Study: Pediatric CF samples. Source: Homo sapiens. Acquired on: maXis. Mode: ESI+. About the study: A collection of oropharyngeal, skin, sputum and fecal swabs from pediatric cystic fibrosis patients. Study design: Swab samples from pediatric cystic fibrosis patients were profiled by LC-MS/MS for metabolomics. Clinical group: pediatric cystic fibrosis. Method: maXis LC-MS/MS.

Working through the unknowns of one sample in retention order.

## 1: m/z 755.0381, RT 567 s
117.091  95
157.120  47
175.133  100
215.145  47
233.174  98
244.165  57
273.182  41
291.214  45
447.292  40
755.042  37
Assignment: No confident match or formula.

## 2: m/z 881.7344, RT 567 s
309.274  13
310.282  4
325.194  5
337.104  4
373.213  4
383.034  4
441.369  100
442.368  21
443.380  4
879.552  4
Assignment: Tentative composition C60H97O4+. A better scan would help confirm this.

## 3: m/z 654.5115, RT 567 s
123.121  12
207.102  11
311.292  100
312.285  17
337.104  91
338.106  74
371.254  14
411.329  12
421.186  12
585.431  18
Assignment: Tentative composition C34H72NO10+. A better scan would help confirm this.

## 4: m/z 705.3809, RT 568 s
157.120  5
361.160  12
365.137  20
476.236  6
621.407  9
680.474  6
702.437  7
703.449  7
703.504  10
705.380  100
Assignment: Tentative composition C36H58NaO12+. A better scan would help confirm this.

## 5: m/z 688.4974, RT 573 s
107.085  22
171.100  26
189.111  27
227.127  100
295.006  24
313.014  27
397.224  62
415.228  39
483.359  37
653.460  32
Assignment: Composition C37H70NO10+; not identified further. A better scan would help confirm this.

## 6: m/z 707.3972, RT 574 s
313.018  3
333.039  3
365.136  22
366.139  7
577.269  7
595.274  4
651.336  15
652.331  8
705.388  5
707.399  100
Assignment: Losses from the precursor: C4H8 to 651.336.

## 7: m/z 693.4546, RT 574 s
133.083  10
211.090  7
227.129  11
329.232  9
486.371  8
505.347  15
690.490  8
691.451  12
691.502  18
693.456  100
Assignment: Composition C37H66NaO10+; not identified further. A better scan would help confirm this.

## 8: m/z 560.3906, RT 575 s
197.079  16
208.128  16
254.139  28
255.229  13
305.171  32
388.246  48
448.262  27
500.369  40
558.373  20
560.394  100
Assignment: C31H55NNaO6+; most likely C31H55NO6 as [M+Na]+. No structure assigned. A better scan would help confirm this.
Peaks:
  254.139 C13H20NO4+
  305.171 C16H26NaO4+
  388.246 C21H35NNaO4+ loss of C10H20O2
  500.369 C29H51NNaO4+ loss of C2H4O2
  560.394 C31H55NNaO6+ (precursor)

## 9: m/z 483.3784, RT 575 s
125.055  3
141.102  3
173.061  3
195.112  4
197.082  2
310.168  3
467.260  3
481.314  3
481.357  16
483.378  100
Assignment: Tentative composition C30H52NaO3+. A better scan would help confirm this.

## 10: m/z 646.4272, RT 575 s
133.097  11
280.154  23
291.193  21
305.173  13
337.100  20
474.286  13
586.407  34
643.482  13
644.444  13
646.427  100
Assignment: Losses from the precursor: C2H4O2 to 586.407. Fragments with one fitting formula: 133.097 C5H13N2O2+.

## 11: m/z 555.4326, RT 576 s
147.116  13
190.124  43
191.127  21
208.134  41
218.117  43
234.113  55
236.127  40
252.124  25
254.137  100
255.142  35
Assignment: Unknown.

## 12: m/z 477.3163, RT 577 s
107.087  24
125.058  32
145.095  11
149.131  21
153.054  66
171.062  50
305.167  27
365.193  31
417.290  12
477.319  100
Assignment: Tentative composition C26H46NaO6+. A better scan would help confirm this.

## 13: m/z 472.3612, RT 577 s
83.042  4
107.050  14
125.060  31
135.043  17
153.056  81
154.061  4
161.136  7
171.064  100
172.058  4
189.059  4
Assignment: Tentative composition C26H50NO6+. This ion alone may not settle the call.
Peaks:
  107.050 C7H7O+
  125.060 C7H9O2+
  135.043 C8H7O2+
  153.056 C11H7N+•
  171.064 C8H11O4+

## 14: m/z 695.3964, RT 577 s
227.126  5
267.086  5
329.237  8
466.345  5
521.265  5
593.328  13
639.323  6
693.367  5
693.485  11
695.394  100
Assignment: No annotation.

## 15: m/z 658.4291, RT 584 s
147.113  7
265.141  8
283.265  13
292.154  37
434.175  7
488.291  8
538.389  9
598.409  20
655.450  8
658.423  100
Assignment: Losses from the precursor: C2H4O2 to 598.409.

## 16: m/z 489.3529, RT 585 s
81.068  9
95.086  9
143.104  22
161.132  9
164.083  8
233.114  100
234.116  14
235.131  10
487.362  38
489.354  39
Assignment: Tentative composition C28H50NaO5+.
Peaks:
  161.132 C12H17+
  233.114 C12H18NaO3+
  235.131 C12H20NaO3+
  489.354 C28H50NaO5+ (precursor)

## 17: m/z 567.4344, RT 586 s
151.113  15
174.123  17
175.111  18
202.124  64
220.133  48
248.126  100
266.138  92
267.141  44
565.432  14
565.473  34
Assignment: Fragments with one fitting formula: 174.123 C7H16N3O2+.

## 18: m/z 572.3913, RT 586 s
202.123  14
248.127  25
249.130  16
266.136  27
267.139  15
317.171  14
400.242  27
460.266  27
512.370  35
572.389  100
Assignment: Losses from the precursor: C2H4O2 to 512.370.

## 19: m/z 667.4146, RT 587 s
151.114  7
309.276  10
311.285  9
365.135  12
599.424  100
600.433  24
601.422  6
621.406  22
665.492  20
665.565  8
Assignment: Tentative composition C38H60NaO8+. A better scan would help confirm this.
Peaks:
  309.276 C18H38NaO2+
  365.135 C20H22NaO5+

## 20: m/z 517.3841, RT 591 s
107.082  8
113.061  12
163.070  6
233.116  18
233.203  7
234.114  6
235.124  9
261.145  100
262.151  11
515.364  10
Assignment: C30H54NaO5+; most likely C30H54O5 as [M+Na]+. No structure assigned. A better scan would help confirm this.
Peaks:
  233.116 C14H17O3+
  261.145 C14H22NaO3+

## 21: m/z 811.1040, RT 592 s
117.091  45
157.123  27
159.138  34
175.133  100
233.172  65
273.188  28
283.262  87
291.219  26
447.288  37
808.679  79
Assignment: Fragments with one fitting formula: 159.138 C9H19O2+, 117.091 C6H13O2+.

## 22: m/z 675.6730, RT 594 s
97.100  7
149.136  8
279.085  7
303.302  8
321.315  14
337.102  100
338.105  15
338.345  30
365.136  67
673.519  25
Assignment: Composition C44H87N2O2+; not identified further. A better scan would help confirm this.

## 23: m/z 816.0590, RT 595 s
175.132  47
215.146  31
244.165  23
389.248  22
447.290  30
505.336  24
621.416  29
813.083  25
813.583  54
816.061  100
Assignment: Not annotated.

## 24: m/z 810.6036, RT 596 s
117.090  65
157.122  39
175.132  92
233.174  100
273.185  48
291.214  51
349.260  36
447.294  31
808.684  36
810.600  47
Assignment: Fragments with one fitting formula: 157.122 C9H17O2+.

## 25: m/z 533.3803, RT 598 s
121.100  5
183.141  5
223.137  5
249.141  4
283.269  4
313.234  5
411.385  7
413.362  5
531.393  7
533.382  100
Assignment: Tentative composition C30H54NaO6+. This ion alone may not settle the call.

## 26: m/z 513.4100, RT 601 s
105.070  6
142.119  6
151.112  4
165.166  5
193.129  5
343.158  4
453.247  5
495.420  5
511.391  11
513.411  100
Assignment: Fragments with one fitting formula: 105.070 C8H9+.

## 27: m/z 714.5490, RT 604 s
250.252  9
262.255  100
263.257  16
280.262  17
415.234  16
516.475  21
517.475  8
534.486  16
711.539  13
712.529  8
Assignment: Composition C40H76NO9+; not identified further.

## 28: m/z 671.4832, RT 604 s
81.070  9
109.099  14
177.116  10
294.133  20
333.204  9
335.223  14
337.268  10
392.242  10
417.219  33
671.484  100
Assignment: Fragments with one fitting formula: 81.070 C6H9+.

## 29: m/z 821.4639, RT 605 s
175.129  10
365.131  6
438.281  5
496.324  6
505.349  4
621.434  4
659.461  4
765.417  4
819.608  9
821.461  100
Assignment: Tentative composition C42H70NaO14+. A better scan would help confirm this.

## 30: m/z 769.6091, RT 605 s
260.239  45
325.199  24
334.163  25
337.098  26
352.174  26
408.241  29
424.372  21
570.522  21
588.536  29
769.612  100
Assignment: Tentative composition C43H86NaO9+. This ion alone may not settle the call.
